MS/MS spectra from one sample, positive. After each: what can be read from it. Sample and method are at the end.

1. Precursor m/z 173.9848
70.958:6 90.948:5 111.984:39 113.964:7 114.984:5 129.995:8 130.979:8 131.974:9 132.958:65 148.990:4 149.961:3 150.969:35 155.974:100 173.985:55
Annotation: Likely inorganic or metal-containing ion. (p = 0.80).

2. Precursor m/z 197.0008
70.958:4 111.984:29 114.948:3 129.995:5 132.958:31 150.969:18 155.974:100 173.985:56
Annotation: Likely inorganic or metal-containing ion. (p = 0.80).

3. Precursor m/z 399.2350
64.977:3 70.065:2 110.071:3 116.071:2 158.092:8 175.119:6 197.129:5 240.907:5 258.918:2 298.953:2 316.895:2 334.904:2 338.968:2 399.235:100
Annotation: Ion formula probably C17H31N6O5+. (p = 0.73).
Peak formulas, by exact mass: m/z 399.235 C17H31N6O5+ (precursor) | m/z 197.129 C10H17N2O2+ | m/z 175.119 C6H15N4O2+ | m/z 158.092 C6H12N3O2+ | m/z 116.071 C5H10NO2+ | m/z 110.071 C5H8N3+ | m/z 70.065 C4H8N+
